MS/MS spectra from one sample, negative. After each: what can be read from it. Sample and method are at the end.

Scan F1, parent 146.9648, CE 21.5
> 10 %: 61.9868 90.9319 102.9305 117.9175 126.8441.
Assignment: Reads as inorganic or metal-containing ion. (p = 0.80). RT 1788 s.

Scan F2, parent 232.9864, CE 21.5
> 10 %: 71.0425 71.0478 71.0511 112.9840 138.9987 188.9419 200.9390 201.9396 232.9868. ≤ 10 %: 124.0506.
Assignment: Reads as inorganic or metal-containing ion. This scan alone may not settle the call. (p = 0.78) The spectrum may be mixed. RT 1783 s.

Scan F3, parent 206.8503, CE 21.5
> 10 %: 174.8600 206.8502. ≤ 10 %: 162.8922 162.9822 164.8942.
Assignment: Reads as inorganic or metal-containing ion. (p = 0.80). RT 1788 s.

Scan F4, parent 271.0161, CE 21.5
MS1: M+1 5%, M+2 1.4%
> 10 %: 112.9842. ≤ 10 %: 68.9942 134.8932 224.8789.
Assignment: Reads as inorganic or metal-containing ion. (p = 0.80). RT 1784 s.

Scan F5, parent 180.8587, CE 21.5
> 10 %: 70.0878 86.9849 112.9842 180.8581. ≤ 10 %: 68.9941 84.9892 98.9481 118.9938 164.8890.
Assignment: Reads as inorganic or metal-containing ion. (p = 0.80) The spectrum may be mixed. RT 1786 s.

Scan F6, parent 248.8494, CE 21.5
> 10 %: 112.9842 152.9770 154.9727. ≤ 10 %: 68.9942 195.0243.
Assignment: Reads as inorganic or metal-containing ion. (p = 0.80) The spectrum may be mixed. RT 1786 s.

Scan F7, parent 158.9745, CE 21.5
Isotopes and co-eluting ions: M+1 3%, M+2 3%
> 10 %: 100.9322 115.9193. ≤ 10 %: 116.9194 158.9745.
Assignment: Reads as inorganic or metal-containing ion. (p = 0.80). RT 1786 s.

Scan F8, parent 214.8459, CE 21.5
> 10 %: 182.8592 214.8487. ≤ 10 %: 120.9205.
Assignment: Reads as inorganic or metal-containing ion. This scan alone may not settle the call. (p = 0.78) The spectrum may be mixed. RT 1786 s.

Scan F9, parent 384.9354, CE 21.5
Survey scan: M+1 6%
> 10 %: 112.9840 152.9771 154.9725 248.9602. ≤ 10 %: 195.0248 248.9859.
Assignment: Reads as inorganic or metal-containing ion. (p = 0.80). RT 1781 s.

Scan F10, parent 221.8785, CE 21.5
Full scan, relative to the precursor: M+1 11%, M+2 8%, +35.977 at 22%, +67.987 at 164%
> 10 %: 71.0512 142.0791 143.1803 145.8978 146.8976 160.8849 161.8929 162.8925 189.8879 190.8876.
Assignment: Reads as inorganic or metal-containing ion. (p = 0.80). RT 1780 s.

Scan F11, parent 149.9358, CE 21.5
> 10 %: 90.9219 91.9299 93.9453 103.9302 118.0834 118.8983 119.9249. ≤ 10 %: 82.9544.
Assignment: Reads as inorganic or metal-containing ion. (p = 0.80). RT 1787 s.

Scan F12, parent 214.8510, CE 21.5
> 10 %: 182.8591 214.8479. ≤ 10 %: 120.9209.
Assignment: Reads as inorganic or metal-containing ion. This scan alone may not settle the call. (p = 0.78) The spectrum may be mixed. RT 1784 s.

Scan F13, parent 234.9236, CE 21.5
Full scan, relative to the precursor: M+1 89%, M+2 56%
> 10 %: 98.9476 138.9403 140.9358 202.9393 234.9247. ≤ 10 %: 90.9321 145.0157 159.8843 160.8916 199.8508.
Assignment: Reads as inorganic or metal-containing ion. (p = 0.80). RT 1783 s.

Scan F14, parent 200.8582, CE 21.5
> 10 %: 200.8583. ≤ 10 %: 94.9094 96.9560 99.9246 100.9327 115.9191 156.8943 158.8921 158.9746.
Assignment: Reads as inorganic or metal-containing ion. (p = 0.80). RT 1780 s.

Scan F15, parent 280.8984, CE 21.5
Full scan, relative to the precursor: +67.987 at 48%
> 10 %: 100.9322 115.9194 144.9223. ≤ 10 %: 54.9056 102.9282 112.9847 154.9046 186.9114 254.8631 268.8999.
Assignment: Reads as inorganic or metal-containing ion. (p = 0.80). RT 1781 s.

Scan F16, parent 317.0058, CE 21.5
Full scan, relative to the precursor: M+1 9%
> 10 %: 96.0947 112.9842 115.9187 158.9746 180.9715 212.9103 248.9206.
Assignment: Reads as inorganic or metal-containing ion. (p = 0.80). RT 1784 s.

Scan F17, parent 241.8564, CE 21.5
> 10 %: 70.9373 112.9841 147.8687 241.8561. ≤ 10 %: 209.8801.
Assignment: Reads as inorganic or metal-containing ion. This scan alone may not settle the call. (p = 0.78). RT 1782 s.

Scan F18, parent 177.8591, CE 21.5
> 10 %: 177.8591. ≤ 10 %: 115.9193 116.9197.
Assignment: Reads as inorganic or metal-containing ion. This scan alone may not settle the call. (p = 0.78). RT 1781 s.

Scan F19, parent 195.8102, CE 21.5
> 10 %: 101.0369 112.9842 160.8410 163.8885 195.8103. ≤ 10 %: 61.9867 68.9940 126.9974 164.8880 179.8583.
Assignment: Reads as inorganic or metal-containing ion. (p = 0.80). RT 1781 s.

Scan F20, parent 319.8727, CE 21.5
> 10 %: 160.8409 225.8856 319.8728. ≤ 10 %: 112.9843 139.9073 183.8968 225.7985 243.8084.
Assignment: Reads as inorganic or metal-containing ion. (p = 0.80). RT 1788 s.

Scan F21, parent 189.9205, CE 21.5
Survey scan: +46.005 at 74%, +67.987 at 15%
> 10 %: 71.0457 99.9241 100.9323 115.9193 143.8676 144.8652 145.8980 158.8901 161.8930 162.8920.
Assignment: Reads as inorganic or metal-containing ion. (p = 0.80). RT 1782 s.

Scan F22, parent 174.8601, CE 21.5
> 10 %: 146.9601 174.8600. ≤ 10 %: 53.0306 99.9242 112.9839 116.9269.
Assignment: Reads as inorganic or metal-containing ion. (p = 0.80). RT 1781 s.

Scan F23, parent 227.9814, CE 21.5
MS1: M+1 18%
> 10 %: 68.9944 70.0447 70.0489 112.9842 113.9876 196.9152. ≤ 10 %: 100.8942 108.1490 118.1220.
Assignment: Reads as inorganic or metal-containing ion. (p = 0.80). RT 1787 s.

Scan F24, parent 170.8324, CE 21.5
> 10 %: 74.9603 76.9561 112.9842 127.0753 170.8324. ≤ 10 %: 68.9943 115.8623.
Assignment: Reads as inorganic or metal-containing ion. (p = 0.80) The spectrum may be mixed. RT 1781 s.

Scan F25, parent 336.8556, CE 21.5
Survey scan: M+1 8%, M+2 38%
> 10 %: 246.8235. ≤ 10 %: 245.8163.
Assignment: Reads as inorganic or metal-containing ion. (p = 0.80). RT 1783 s.

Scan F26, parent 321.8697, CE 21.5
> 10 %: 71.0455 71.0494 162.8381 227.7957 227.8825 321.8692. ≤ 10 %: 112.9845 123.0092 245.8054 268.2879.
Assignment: Reads as inorganic or metal-containing ion. (p = 0.80). RT 1784 s.

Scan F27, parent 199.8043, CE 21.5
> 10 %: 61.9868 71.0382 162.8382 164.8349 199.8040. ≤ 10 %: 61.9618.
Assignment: Reads as inorganic or metal-containing ion. (p = 0.65). RT 1780 s.

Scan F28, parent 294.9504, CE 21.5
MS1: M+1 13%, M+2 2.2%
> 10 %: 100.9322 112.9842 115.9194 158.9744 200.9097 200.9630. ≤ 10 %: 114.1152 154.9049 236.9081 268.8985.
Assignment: Reads as inorganic or metal-containing ion. (p = 0.80). RT 1781 s.

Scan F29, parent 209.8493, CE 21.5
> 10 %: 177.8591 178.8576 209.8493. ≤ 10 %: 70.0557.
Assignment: Reads as inorganic or metal-containing ion. (p = 0.80). RT 1782 s.

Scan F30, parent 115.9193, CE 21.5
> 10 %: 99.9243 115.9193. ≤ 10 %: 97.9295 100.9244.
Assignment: Reads as inorganic or metal-containing ion. This scan alone may not settle the call. (p = 0.78). RT 1788 s.

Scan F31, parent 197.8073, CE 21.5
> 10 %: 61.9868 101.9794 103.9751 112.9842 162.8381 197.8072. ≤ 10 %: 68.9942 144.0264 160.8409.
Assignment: Reads as inorganic or metal-containing ion. (p = 0.80) The spectrum may be mixed. RT 1785 s.

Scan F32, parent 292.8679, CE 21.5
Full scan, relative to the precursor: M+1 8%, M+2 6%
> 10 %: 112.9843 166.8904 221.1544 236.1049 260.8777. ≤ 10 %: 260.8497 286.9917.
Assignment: Reads as inorganic or metal-containing ion. (p = 0.80). RT 1783 s.

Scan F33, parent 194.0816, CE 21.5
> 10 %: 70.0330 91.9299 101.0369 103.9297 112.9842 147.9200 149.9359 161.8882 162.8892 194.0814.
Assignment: Reads as inorganic or metal-containing ion. (p = 0.80) The spectrum may be mixed. RT 1783 s.

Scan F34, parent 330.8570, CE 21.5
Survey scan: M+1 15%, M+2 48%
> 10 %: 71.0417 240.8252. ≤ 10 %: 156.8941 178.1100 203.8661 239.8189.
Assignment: Reads as inorganic or metal-containing ion. This scan alone may not settle the call. (p = 0.78). RT 1785 s.

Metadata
Organism or sample type: Solanum lycopersicum
Acquired on: Thermo Q Exactive Plus Orbitrap
Preparation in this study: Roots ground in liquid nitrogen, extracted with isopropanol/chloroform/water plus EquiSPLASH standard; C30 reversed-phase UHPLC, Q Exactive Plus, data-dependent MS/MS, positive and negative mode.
Treatment: control (no waterlogging)
Method: C30 reversed phase, negative mode
Strain: Moneymaker
Material: roots
Extract: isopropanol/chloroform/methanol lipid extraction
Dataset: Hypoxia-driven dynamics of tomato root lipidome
